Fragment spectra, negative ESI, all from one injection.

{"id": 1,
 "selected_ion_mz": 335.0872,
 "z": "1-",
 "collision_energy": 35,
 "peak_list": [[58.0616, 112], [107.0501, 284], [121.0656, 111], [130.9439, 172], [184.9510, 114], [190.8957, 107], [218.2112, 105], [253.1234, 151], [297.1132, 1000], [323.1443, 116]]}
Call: Tentatively Enterolactone, O=C1OCC(Cc2cccc(O)c2)C1Cc1cccc(O)c1 (C18H18O4, [M+Cl]-). What was isolated is the M+2 isotope of that ion. It comes off at 8.7 min.

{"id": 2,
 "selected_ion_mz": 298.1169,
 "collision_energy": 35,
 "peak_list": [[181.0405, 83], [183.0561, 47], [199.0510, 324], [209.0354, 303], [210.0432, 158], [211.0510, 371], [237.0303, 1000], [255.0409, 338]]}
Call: Ion formula C18H17O4-; adduct and structure open. What was isolated is the M+1 isotope of that ion. It comes off at 8.7 min.

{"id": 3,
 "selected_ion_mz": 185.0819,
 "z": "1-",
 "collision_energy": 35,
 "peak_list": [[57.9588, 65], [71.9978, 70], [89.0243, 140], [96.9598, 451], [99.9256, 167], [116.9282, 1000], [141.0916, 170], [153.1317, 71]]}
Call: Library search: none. No formula scored well. Losses from the precursor: CO2 to 141.0916. It comes off at 8.8 min.

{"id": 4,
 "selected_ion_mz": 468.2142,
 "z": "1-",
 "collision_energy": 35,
 "peak_list": [[122.0610, 1000, "C7H8NO-"], [124.0766, 533, "C7H10NO-"], [134.0971, 476, "C9H12N-"], [168.0665, 374, "C8H10NO3-"], [187.1781, 180], [210.9919, 173], [229.1340, 237, "C14H17N2O-"], [255.1496, 456, "C16H19N2O-"], [257.1663, 592, "C16H21N2O-"], [301.1555, 333, "C17H21N2O3- loss of C8H9NO3"], [345.1443, 418, "C18H21N2O5- loss of C7H9NO"], [379.4209, 198], [398.3237, 211], [468.2130, 867, "C25H30N3O6- (precursor)"]]}
Call: Likely formula C25H31N3O6 ([M-H]-, ion C25H30N3O6-). It comes off at 8.8 min.

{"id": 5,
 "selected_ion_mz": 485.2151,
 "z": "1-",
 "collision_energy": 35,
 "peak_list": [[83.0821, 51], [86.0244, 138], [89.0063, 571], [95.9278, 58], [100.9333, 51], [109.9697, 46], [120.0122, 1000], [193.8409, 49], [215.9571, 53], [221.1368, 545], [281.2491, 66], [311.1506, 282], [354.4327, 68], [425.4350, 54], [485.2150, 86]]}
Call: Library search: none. Ranked ion formulas (unconfirmed): C23H37N2O5S2- 0.13. It comes off at 9.2 min.

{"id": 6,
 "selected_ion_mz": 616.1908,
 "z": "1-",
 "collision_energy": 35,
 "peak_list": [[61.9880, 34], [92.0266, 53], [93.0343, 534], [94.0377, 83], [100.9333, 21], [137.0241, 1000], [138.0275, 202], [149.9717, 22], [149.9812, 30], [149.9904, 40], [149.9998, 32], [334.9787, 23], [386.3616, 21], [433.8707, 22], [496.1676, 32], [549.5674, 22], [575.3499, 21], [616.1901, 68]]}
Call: Likely formula C34H32O11 ([M-H]-, ion C34H31O11-). What was isolated is the M+1 isotope of that ion. It comes off at 9.3 min.

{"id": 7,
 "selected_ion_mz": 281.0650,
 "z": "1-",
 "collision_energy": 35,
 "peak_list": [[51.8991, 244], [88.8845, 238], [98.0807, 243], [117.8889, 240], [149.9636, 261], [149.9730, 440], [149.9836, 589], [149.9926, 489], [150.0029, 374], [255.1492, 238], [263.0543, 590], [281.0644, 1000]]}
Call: Ion formula probably C16H10NO4-. What was isolated is the M+1 isotope of that ion. It comes off at 9.6 min.

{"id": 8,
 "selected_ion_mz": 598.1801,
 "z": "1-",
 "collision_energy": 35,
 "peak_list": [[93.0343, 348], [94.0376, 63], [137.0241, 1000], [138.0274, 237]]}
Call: Likely formula C34H30O10 ([M-H]-, ion C34H29O10-). Class: 2-arylbenzofuran flavonoids. What was isolated is the M+1 isotope of that ion. It comes off at 9.7 min.

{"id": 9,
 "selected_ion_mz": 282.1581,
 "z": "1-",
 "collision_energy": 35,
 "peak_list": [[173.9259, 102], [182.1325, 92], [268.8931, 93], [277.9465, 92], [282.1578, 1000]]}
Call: Ion formula probably C19H21O2-. What was isolated is the M+1 isotope of that ion. It comes off at 10.0 min.

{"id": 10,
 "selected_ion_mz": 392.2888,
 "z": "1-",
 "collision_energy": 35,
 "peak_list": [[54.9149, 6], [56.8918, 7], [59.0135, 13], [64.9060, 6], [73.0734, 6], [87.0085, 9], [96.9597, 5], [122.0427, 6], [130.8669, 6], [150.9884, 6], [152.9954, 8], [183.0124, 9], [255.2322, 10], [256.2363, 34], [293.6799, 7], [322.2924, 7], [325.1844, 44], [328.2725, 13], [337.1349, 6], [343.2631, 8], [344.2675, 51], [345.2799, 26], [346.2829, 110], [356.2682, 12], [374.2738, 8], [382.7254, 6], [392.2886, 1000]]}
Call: Ion formula C24H39O4-; adduct and structure open. What was isolated is the M+1 isotope of that ion. It comes off at 10.1 min.

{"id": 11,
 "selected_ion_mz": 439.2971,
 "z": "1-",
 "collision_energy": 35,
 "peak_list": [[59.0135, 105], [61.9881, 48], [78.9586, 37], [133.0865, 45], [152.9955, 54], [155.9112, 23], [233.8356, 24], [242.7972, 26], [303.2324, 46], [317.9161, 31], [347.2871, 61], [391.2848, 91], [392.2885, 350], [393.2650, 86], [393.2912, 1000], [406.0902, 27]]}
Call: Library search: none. No formula scored well. Losses from the precursor: CH2O2 to 393.2912. It comes off at 10.1 min.

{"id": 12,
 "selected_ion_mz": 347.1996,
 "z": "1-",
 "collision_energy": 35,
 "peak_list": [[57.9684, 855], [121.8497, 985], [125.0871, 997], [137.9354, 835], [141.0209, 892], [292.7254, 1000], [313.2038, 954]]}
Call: Ion formula probably C18H32ClO4-. Another ion of the same compound would help confirm this. Much of the strong signal is not assigned to this ion. It comes off at 10.2 min.

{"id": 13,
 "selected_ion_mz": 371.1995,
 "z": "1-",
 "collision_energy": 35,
 "peak_list": [[55.9147, 230], [83.0502, 229, "C5H7O-"], [128.1547, 273], [192.1260, 243], [335.2228, 1000, "C20H31O4- loss of HCl"]]}
Call: Likely formula C20H32O4 ([M+Cl]-, ion C20H32ClO4-). It comes off at 10.3 min.

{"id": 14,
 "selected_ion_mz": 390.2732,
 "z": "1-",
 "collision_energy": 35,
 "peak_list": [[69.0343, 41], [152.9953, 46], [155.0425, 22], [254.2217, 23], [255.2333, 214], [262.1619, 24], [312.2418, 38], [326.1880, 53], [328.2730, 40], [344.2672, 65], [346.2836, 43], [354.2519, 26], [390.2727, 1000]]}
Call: Ion formula C24H37O4-; adduct and structure open. What was isolated is the M+1 isotope of that ion. It comes off at 10.4 min.

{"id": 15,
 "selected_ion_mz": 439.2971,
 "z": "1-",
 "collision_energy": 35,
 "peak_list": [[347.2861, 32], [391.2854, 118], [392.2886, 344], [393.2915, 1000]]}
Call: Ion formula probably C25H41O6-. What was isolated is the M+2 isotope of that ion. It comes off at 10.7 min.

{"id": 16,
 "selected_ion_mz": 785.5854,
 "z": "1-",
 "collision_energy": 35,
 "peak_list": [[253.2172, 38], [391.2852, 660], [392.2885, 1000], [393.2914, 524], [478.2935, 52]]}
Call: Ion formula probably C48H79O8-. What was isolated is the M+2 isotope of that ion. It comes off at 10.7 min.

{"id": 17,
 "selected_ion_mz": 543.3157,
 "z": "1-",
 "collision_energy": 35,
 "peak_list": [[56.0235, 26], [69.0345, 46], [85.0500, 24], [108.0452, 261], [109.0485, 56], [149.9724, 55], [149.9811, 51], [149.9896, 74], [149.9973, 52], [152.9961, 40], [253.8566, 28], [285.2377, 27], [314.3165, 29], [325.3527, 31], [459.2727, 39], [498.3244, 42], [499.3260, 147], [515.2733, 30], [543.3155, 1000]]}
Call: Ion formula C31H44NO7-; adduct and structure open. What was isolated is the M+1 isotope of that ion. It comes off at 10.7 min.

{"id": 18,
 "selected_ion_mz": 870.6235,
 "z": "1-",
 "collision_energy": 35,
 "peak_list": [[78.9587, 51, "O3P-"], [152.9954, 21], [168.0428, 23], [224.0691, 88, "C7H15NO5P-"], [255.2328, 1000, "C16H31O2-"], [375.2903, 736, "C24H39O3-"], [480.3093, 487, "C23H47NO7P-"]]}
Call: Ion formula probably C48H89NO10P-. It comes off at 11.2 min.

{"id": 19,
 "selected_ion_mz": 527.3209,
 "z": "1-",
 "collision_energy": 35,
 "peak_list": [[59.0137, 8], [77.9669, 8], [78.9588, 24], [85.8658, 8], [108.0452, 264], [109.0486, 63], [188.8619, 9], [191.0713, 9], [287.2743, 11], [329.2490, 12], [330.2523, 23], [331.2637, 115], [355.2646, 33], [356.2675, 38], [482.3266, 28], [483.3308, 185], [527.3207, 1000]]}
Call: Tentatively CC(CCC(=O)O)C1CCC2C3C(O)CC4CC(Nc5c(O)cccc5C(=O)O)CCC4(C)C3CCC12C or a related isomer (C31H45NO6, [M-H]-). Class: Steroids and steroid derivatives. What was isolated is the M+1 isotope of that ion. It comes off at 11.2 min.

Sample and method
Sample origin: Homo sapiens
MS platform: Thermo Fusion Tribrid Orbitrap
Preparation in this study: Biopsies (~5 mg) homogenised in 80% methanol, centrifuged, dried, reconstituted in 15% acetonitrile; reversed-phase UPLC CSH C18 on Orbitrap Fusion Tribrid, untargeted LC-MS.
Clinical group: ulcerative colitis
Treatment: after FMT-AID
Material: colon biopsy
This injection: sample source: Biopsy; chromatography: Reversed phase; ACQUITY UPLC CSH C18 (100 x 1 mm, 1.7 um)
Dataset: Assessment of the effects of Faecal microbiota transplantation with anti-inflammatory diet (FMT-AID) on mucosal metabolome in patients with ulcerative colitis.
